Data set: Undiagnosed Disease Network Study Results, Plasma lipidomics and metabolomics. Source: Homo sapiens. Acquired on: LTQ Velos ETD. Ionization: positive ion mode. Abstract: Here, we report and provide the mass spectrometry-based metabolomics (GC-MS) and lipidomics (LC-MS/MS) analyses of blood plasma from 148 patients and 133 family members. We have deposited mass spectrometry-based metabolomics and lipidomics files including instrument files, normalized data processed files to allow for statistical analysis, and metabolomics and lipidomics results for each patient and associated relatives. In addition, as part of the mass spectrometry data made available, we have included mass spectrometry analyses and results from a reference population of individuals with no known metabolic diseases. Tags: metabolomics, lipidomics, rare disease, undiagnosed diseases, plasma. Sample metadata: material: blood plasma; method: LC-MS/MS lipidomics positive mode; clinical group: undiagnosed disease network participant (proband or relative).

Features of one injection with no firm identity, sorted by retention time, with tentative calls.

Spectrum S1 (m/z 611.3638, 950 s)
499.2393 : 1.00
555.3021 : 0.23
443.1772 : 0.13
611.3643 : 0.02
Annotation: Neutral losses: C4H8 to 555.3021. Fragment formulas: 555.3021 C36H44O3P+, 499.2393 C32H36O3P+. Best ion formula, uncertain: C40H52O3P+.
Candidates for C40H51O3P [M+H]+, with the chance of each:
0.10 CC(C)(C)c1ccc(OP(Oc2ccc(-c3ccccc3)cc2)Oc2ccc(C(C)(C)C)cc2C(C)(C)C)c(C(C)(C)C)c1 (in silico)
0.90 none of these

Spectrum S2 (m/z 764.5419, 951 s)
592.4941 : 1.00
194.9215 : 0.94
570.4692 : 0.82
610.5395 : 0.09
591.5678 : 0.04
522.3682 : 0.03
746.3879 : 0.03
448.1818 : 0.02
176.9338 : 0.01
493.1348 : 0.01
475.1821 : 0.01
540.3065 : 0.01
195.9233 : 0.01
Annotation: Best ion formula, uncertain: C40H79NO10P+. A better scan would help confirm this.

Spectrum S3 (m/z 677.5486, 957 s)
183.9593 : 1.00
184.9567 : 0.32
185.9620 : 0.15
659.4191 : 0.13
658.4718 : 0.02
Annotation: Likely inorganic or metal-containing ion.

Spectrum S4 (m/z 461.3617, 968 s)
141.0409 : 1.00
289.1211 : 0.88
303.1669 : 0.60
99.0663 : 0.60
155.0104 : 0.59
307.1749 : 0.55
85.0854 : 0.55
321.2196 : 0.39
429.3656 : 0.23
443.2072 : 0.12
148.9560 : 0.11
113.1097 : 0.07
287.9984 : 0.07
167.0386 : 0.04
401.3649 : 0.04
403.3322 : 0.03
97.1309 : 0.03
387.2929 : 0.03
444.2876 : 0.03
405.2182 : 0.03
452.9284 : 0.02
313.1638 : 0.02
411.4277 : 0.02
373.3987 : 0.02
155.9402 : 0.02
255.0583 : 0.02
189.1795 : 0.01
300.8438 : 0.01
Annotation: Best ion formula, uncertain: C29H49O4+. A better scan would help confirm this. Some main peaks are unassigned, so the spectrum may be mixed.

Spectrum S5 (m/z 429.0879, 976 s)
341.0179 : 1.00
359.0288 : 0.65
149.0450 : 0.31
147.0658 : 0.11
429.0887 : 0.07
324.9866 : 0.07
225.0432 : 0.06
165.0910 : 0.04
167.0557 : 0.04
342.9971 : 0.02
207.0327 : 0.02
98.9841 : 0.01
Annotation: Likely siloxane background ion.

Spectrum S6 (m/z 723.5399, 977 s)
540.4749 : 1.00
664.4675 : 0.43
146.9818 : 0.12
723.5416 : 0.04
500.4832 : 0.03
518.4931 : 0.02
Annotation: Neutral losses: C3H9N to 664.4675. A weak lead: SM 34:2;O2, C39H77N2O6P, [M+Na]+.

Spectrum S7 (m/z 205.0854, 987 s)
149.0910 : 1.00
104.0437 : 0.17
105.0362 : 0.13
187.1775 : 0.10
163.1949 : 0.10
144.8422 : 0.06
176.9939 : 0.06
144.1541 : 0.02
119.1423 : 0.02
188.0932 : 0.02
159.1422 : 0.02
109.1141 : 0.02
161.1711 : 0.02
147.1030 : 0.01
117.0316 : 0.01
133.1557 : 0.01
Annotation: Best ion formula, uncertain: C12H13O3+. A better scan would help confirm this. Some main peaks are unassigned, so the spectrum may be mixed.

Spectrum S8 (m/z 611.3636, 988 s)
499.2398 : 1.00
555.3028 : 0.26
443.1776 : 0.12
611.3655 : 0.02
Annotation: Neutral losses: C4H8 to 555.3028. Fragments: 555.3028 C36H44O3P+, 499.2398 C32H36O3P+. Best ion formula, uncertain: C40H52O3P+.
Candidates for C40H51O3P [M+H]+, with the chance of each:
0.10 CC(C)(C)c1ccc(OP(Oc2ccc(-c3ccccc3)cc2)Oc2ccc(C(C)(C)C)cc2C(C)(C)C)c(C(C)(C)C)c1 (in silico)
0.90 none of these

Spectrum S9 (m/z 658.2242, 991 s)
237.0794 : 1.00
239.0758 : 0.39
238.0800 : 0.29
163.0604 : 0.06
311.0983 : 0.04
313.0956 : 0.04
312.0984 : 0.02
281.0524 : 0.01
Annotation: Ranked ion formulas (unconfirmed): C34H37NNaO11+ (score 0.17, explains 100%).

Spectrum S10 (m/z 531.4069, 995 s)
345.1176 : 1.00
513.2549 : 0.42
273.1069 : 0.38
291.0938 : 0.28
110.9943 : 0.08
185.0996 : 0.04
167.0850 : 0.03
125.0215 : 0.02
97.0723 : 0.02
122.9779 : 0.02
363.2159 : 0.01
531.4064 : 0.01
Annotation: Best ion formula, uncertain: C30H59O5S+. A better scan would help confirm this. Some main peaks are unassigned, so the spectrum may be mixed.

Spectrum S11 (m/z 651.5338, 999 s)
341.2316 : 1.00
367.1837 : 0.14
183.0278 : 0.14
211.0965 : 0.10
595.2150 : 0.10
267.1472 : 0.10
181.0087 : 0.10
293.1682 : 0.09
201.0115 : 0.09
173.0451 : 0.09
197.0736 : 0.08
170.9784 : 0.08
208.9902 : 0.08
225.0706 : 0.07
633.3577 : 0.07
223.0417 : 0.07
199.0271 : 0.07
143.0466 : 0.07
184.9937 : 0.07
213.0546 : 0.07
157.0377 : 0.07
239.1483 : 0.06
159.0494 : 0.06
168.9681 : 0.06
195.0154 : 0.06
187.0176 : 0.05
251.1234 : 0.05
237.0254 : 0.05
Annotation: Composition C43H71O4+; not identified further. A better scan would help confirm this. Some main peaks are unassigned, so the spectrum may be mixed.

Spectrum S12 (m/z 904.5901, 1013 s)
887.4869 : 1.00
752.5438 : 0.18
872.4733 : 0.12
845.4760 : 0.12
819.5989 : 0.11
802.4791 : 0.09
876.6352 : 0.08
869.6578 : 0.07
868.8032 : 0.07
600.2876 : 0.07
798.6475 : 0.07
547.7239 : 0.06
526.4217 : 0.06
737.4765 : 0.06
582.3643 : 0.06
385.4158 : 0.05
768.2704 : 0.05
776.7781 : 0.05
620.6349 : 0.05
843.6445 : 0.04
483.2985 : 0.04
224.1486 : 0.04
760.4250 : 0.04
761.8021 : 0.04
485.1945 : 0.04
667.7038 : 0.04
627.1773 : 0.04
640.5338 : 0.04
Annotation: Best ion formula, uncertain: C47H87NO13P+. Some main peaks are unassigned, so the spectrum may be mixed.

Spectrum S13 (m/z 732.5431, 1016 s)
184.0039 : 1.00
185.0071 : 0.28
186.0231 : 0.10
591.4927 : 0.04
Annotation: Best ion formula, uncertain: C40H77NO8P+. The selected precursor is its M+2 isotope peak.

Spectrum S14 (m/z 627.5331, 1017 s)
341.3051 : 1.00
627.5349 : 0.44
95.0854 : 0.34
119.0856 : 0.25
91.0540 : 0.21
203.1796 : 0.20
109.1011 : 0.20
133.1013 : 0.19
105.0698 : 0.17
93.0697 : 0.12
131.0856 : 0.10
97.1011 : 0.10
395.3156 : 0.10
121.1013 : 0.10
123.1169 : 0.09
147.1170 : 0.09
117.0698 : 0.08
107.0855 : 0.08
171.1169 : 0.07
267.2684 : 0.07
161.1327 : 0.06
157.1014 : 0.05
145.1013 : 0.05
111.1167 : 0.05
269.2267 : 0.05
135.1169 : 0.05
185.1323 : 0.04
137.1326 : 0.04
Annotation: Fragment formulas: 341.3051 C21H41O3+, 119.0856 C9H11+, 95.0854 C7H11+. Best ion formula, uncertain: C41H71O4+.

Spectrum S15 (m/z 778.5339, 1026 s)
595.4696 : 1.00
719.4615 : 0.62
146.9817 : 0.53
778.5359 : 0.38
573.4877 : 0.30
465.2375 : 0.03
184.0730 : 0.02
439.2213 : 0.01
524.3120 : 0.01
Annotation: Neutral losses: C3H9N to 719.4615. Assigned ions: 719.4615 C39H69NaO8P+, 146.9817 C2H5NaO4P+. Best ion formula, uncertain: C42H78NNaO8P+. Class: Glycerophospholipids.

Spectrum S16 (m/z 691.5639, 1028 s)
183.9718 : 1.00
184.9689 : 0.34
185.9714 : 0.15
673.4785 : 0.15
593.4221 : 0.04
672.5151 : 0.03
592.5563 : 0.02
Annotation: Likely inorganic or metal-containing ion. A better scan would help confirm this.

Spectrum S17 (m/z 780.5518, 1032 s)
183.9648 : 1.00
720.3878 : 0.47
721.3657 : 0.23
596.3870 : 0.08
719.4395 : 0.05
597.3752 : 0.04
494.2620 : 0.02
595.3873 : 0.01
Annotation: Ion C44H79NO8P+, likely [M+H]+ of C44H78NO8P; structure open. A better scan would help confirm this.

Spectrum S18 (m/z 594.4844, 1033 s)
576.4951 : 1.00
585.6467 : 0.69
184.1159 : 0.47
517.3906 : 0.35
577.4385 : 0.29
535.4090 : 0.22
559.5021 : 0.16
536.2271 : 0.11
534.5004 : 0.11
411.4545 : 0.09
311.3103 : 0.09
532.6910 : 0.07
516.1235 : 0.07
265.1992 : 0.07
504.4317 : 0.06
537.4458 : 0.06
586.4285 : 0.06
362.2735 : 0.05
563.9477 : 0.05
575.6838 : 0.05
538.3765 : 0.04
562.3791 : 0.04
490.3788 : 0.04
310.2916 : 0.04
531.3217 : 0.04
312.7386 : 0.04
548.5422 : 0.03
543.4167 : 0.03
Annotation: Composition C32H69NO6P+; not identified further. A better scan would help confirm this. Some main peaks are unassigned, so the spectrum may be mixed.

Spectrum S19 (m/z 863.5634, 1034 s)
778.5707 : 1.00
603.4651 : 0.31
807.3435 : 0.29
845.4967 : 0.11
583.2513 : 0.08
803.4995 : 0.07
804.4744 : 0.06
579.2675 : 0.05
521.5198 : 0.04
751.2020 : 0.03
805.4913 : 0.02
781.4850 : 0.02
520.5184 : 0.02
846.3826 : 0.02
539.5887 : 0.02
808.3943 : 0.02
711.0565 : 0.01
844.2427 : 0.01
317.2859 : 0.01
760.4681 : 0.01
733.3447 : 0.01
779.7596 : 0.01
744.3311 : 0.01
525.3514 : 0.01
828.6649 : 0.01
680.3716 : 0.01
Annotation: Ion C45H84O13P+, likely [M+H]+ of C45H83O13P; structure open. A better scan would help confirm this.
